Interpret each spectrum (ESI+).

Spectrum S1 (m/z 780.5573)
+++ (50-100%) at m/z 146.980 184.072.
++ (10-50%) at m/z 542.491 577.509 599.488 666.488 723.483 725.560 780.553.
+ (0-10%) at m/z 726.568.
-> The ion is C44H79NO8P+. A better scan would help confirm this. Retention time: 8.9 min.

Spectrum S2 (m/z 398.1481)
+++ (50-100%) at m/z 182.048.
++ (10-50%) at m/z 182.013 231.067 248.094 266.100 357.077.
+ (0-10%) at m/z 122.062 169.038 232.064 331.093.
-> Best ion formula, uncertain: C16H24N5O5S+. Retention time: 3.4 min.
Peaks: 122.062: C4H12NOS+
Possible structures for C16H23N5O5S [M+H]+ (probability): 23% 2-Methylthioribosyl-trans-zeatin, CSc1nc(NCC=C(C)CO)c2ncn(C3OC(CO)C(O)C3O)c2n1 | 4% CSc1nc(NC(O)C=C(C)C)c2ncn(C3OC(CO)C(O)C3O)c2n1 | 73% other

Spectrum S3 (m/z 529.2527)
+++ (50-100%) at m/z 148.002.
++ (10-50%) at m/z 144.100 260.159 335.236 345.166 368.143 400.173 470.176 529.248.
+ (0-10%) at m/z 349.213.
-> Neutral losses: C3H9N to 470.176. Retention time: 3.8 min.

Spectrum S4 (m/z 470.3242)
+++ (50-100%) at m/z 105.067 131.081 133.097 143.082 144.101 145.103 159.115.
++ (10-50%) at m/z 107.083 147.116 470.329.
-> Best ion formula, uncertain: C27H45NNaO4+. Another ion of the same compound would help confirm this. Retention time: 5.9 min.
Peaks: 147.116: C11H15+ | 144.101: C7H14NO2+

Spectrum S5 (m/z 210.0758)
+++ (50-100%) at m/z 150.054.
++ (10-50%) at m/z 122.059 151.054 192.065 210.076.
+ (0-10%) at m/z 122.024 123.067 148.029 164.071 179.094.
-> Best ion formula, uncertain: C10H12NO4+. This spectrum alone may not be enough to confirm it. Retention time: 0.4 min.
Peaks: 210.076: C10H12NO4+ precursor | 192.065: C10H10NO3+ | 164.071: C9H10NO2+ | 150.054: C8H8NO2+ | 122.059: C7H8NO+ | 122.024: C6H4NO2+

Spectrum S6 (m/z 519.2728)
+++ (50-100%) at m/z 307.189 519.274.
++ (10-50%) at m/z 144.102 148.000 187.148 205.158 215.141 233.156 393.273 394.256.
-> Low-mass fragments fit 144.102 C7H14NO2+. Retention time: 3.8 min.

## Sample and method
Source given for the study: animalia
Mass spectrometer: maXis
Preparation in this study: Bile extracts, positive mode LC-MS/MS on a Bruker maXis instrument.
Method: positive mode LC-MS/MS, maXis
Material: bile
Title: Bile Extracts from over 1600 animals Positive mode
Tags: Bile Acids, Animals, Bile Salts
Accession: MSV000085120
